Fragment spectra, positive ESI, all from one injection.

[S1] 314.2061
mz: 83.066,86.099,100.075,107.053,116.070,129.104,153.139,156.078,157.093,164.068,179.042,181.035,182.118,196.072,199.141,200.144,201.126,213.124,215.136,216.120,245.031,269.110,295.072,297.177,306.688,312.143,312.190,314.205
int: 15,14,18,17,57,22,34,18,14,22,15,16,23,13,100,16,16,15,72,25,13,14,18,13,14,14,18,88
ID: Ion formula probably C15H28N3O4+. This scan alone may not settle the call. Retention 2.0 min.

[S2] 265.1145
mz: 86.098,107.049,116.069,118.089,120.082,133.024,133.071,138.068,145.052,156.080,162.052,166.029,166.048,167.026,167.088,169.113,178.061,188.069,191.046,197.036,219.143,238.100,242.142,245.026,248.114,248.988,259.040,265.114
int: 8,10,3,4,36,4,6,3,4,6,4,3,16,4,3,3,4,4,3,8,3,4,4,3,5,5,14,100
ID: Small ions: 116.069 C5H10NO2+. Retention 2.0 min.

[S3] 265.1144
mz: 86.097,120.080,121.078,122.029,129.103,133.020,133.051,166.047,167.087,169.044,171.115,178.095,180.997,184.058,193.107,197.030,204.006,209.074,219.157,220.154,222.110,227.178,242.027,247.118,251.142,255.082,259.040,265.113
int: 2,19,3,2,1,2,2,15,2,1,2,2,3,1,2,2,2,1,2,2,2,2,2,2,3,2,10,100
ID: Small ions: 129.103 C6H13N2O+, 120.080 C8H10N+, 86.097 C5H12N+. Commonly read as 120.080 (phenylalanine immonium), though other structures fit. Retention 2.0 min.

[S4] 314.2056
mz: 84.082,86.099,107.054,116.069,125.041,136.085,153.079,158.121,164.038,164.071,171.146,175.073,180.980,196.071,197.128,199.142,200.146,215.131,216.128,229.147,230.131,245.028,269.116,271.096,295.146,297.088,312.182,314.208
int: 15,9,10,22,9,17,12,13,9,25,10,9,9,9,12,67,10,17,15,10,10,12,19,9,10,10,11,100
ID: Composition C15H28N3O4+; not identified further. This scan alone may not settle the call. Retention 2.0 min.

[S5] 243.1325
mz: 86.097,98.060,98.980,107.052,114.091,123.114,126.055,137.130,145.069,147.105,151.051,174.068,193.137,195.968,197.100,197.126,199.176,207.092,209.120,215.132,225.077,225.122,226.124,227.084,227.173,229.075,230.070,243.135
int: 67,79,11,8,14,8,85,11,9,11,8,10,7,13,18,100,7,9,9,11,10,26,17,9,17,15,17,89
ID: Ranked ion formulas (unconfirmed): C11H19N2O4+ (score 0.91, explains 51%). If right, neutral C11H18N2O4, [M+H]+. Neutral losses: H2O to 225.122, CH2O2 to 197.126, C5H7NO3 to 114.091. Small ions: 126.055 C6H8NO2+, 86.097 C5H12N+. Commonly read as 86.097 (leucine or isoleucine immonium), though other structures fit. Retention 2.0 min.

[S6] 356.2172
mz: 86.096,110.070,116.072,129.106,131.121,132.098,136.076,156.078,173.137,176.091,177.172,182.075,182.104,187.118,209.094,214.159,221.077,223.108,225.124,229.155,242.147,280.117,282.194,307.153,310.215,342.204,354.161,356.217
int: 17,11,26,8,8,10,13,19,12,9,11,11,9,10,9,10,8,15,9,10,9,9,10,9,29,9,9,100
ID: Ion formula probably C17H30N3O5+. This scan alone may not settle the call. Retention 2.0 min.

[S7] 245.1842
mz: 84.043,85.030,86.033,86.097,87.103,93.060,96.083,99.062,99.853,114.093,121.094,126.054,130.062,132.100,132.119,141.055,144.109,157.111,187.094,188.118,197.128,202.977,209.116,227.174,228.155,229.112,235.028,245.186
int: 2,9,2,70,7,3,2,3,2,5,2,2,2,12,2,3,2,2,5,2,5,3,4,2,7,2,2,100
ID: Ion C12H25N2O3+, likely [M+H]+ of C12H24N2O3; structure open. Class: Carboxylic acids and derivatives. This scan alone may not settle the call. Retention 2.1 min.

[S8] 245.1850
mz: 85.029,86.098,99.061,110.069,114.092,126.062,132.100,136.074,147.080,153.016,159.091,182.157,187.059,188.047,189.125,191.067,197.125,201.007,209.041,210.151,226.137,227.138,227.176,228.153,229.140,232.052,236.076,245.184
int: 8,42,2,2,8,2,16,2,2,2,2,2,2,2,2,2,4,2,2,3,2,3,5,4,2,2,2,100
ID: Ion formula probably C12H25N2O3+. This scan alone may not settle the call. Retention 2.1 min.

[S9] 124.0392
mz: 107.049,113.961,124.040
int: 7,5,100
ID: Ion formula probably C6H6NO2+. This scan alone may not settle the call. Retention 2.1 min.

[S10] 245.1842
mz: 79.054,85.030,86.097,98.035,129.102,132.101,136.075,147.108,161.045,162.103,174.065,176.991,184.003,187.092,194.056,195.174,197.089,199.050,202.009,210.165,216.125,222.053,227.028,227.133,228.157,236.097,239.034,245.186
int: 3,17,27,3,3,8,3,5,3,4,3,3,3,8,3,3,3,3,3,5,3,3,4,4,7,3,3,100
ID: Fragments: 228.157 C12H22NO3+, 132.101 C6H14NO2+, 129.102 C6H13N2O+, 86.097 C5H12N+. Ion formula probably C12H25N2O3+. Retention 2.1 min.

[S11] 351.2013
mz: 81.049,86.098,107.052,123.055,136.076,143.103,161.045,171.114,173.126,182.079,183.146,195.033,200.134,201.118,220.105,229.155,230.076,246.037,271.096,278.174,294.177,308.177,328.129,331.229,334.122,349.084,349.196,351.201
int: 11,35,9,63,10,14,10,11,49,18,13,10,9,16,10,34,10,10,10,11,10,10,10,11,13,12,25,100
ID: Ion formula probably C17H27N4O4+. This scan alone may not settle the call. Retention 2.1 min.

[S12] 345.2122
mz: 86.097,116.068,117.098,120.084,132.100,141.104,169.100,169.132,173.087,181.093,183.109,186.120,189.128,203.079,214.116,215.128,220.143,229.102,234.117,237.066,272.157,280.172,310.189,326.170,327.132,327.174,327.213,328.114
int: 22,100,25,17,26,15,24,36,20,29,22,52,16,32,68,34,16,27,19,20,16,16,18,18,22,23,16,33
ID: Ion formula probably C15H29N4O5+. This scan alone may not settle the call. Retention 2.1 min.
Possible structures for C15H28N4O5 [M+H]+ (probability): 0.12 Asn-Val-Leu, CC(C)CC(NC(=O)C(NC(=O)C(N)CC(N)=O)C(C)C)C(=O)O | 0.06 Asn-Val-Ile, CCC(C)C(NC(=O)C(NC(=O)C(N)CC(N)=O)C(C)C)C(=O)O | 0.82 not listed

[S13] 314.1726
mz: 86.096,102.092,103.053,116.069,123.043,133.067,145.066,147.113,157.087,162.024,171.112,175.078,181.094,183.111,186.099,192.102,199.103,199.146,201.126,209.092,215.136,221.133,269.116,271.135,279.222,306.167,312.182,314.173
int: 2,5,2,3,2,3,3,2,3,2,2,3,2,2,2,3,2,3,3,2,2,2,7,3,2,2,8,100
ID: Neutral losses: C2H7N to 269.116. Small ions: 116.069 C5H10NO2+, 103.053 C8H7+, 102.092 C5H12NO+, 86.096 C5H12N+. Commonly read as 86.096 (leucine or isoleucine immonium), though other structures fit. Retention 2.1 min.

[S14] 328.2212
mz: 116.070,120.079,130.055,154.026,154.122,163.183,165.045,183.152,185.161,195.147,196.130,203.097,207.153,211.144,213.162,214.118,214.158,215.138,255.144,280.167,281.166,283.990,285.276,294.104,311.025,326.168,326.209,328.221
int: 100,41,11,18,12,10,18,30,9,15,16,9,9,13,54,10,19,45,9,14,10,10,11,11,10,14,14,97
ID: Assigned ions: 215.138 C10H19N2O3+, 120.079 C8H10N+, 116.070 C5H10NO2+. Ion C16H30N3O4+, likely [M+H]+ of C16H29N3O4; structure open. Retention 2.1 min.
Possible structures for C16H29N3O4 [M+H]+ (probability): 0.15 Ile-Val-Pro, CCC(C)C(N)C(=O)NC(C(=O)N1CCCC1C(=O)O)C(C)C | 0.09 Leu-Val-Pro, CC(C)CC(N)C(=O)NC(C(=O)N1CCCC1C(=O)O)C(C)C | 0.05 Val-Leu-Pro, CC(C)CC(NC(=O)C(N)C(C)C)C(=O)N1CCCC1C(=O)O | 0.71 not listed

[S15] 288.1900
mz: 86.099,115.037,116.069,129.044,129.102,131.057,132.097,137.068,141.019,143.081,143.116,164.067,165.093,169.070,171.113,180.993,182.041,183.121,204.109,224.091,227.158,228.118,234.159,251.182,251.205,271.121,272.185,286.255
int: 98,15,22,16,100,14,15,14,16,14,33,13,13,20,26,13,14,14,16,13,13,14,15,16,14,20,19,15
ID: Fragments: 143.116 C7H15N2O+, 129.102 C6H13N2O+, 129.044 C8H5N2+, 116.069 C5H10NO2+. Ion formula probably C13H26N3O4+. Retention 2.1 min.

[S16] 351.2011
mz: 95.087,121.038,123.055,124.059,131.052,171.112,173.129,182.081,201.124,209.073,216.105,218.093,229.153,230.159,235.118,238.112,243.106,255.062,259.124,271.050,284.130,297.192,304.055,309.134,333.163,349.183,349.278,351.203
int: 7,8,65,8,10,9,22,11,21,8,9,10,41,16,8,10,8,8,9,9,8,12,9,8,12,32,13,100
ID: Ion C17H27N4O4+, likely [M+H]+ of C17H26N4O4; structure open. This scan alone may not settle the call. Retention 2.1 min.

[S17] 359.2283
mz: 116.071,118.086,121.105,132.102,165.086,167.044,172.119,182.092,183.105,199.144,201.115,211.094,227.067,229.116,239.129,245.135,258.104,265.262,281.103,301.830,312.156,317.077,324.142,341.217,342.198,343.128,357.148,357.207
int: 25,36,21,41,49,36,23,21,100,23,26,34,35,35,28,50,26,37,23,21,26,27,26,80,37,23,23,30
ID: Neutral losses: H2O to 341.217. Small ions: 118.086 C5H12NO2+. Retention 2.1 min.

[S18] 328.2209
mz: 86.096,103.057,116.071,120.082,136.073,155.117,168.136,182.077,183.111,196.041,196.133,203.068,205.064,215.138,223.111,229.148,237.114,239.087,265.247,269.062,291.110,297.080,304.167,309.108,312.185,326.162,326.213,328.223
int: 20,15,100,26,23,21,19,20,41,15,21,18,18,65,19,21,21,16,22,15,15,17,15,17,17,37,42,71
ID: Composition C16H30N3O4+; not identified further. This scan alone may not settle the call. Retention 2.1 min.

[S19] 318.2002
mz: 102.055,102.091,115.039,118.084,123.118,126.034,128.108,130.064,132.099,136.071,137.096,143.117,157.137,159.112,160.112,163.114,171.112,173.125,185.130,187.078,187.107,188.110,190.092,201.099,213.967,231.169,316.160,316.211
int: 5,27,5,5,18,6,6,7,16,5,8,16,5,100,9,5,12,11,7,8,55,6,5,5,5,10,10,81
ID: Fragment formulas: 187.107 C8H15N2O3+, 159.112 C7H15N2O2+. Ion formula probably C14H28N3O5+. Class: Carboxylic acids and derivatives. Retention 2.2 min.

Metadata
Organism: Mus musculus
Acquired on: maXis
Preparation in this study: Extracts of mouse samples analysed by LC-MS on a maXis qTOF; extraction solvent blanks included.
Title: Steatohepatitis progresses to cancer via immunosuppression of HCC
